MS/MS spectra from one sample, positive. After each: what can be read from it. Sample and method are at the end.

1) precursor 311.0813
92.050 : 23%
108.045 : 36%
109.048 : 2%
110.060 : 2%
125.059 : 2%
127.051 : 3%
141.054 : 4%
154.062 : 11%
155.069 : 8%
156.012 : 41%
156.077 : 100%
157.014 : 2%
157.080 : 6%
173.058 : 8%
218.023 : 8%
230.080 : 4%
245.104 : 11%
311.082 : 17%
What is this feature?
[M+H]+ of C12H14N4O4S, probably Sulfadimethoxine, COc1cc(NS(=O)(=O)c2ccc(N)cc2)nc(OC)n1. Estimated probability 0.79. RT = 4.6 min.
Possible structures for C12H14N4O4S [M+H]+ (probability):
Sulfadimethoxine, COc1cc(NS(=O)(=O)c2ccc(N)cc2)nc(OC)n1 (79%)
sulphamoprine, COc1cc(OC)nc(NS(=O)(=O)c2ccc(N)cc2)n1 (9%)
Sulfadoxine, COc1ncnc(NS(=O)(=O)c2ccc(N)cc2)c1OC (5%)
other (7%)
Annotated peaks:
92.050: C6H6N+ (piece *c1ccc(N)cc1)
108.045: C6H6NO+
154.062: C6H8N3O2+ (piece *Nc1cc(OC)nc(OC)n1)
156.012: C6H6NO2S+ (piece *S(=O)(=O)c1ccc(N)cc1)
156.077: C6H10N3O2+ (piece *Nc1cc(OC)nc(OC)n1)
218.023: C6H8N3O4S+ (piece *S(=O)(=O)Nc1cc(OC)nc(OC)n1)
245.104: C12H13N4O2+ (H2O2S lost)
311.082: C12H15N4O4S+ precursor

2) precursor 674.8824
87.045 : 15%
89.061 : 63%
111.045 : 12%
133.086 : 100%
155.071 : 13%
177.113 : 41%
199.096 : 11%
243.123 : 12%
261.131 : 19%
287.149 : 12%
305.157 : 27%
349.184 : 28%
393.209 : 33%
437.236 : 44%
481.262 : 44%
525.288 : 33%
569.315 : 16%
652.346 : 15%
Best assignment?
Fragments with one fitting formula: 155.071 C8H11O3+, 89.061 C4H9O2+, 87.045 C4H7O2+. No formula scored well. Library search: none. RT = 4.5 min

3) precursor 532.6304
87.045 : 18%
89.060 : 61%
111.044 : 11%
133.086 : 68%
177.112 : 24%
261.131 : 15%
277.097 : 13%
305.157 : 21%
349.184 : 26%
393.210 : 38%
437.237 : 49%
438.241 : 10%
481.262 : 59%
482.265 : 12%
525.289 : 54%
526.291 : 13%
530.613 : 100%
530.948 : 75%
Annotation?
Fragments with one fitting formula: 89.060 C4H9O2+, 87.045 C4H7O2+. No formula scored well. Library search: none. RT = 4.7 min

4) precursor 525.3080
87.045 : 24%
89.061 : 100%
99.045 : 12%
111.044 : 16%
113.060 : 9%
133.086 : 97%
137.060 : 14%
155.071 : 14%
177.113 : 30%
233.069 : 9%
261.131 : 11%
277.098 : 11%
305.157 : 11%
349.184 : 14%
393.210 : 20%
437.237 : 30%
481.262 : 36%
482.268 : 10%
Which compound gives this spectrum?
Likely formula C29H40N4O5 ([M+H]+, ion C29H41N4O5+). A better scan would help confirm this. Estimated probability 0.82. RT = 4.7 min.
Possible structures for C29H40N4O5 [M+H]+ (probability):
CC(C)CC(NC(=O)C(NC(=O)C(N)Cc1ccccc1)C(C)C)C(=O)NC(Cc1ccccc1)C(=O)O (in silico) (14%)
CCC(C)C(NC(=O)C(NC(=O)C(N)Cc1ccccc1)C(C)C)C(=O)NC(Cc1ccccc1)C(=O)O (in silico) (4%)
other (82%)
Annotated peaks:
87.045: C4H7O2+
99.045: C5H7O2+
111.044: C6H7O2+
113.060: C6H9O2+
137.060: C8H9O2+
155.071: C8H11O3+
277.098: C17H13N2O2+
349.184: C26H23N+•
393.210: C26H25N4+ (C3H16O5 lost)
437.237: C28H29N4O+ (CH12O4 lost)

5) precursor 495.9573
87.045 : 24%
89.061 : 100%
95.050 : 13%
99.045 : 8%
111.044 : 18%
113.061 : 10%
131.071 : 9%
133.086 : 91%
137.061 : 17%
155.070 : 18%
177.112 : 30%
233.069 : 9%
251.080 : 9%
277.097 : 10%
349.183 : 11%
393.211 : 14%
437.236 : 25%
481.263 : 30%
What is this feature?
Fragments with one fitting formula: 137.061 C8H9O2+, 113.061 C6H9O2+, 95.050 C6H7O+, 89.061 C4H9O2+, 87.045 C4H7O2+. No formula scored well. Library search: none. RT = 4.6 min

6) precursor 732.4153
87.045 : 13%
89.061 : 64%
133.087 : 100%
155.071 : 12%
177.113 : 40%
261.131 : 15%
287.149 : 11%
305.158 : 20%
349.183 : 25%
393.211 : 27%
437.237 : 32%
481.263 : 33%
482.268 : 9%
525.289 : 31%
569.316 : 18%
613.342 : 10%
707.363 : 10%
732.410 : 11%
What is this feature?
Fragments with one fitting formula: 155.071 C8H11O3+, 89.061 C4H9O2+, 87.045 C4H7O2+. No formula scored well. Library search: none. RT = 4.6 min

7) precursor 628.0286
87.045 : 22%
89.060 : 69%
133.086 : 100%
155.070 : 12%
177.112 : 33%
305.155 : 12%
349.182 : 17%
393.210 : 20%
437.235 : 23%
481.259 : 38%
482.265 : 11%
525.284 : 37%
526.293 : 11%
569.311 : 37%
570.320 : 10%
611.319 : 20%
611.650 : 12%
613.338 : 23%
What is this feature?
Fragments with one fitting formula: 89.060 C4H9O2+, 87.045 C4H7O2+. No formula scored well. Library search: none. RT = 4.8 min

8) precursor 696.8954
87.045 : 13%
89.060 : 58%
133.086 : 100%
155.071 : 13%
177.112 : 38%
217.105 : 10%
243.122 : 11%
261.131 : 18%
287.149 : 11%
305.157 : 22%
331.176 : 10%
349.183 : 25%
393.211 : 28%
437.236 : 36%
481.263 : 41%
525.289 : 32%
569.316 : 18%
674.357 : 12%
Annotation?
Fragments with one fitting formula: 155.071 C8H11O3+, 89.060 C4H9O2+, 87.045 C4H7O2+. No formula scored well. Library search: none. RT = 4.5 min

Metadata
Organism or sample type: Mus musculus
Instrument: maXis
Study design: Untargeted LC-MS/MS metabolomics of mouse samples from a study of type I and type II natural killer T cells in non-alcoholic steatohepatitis.
Preparation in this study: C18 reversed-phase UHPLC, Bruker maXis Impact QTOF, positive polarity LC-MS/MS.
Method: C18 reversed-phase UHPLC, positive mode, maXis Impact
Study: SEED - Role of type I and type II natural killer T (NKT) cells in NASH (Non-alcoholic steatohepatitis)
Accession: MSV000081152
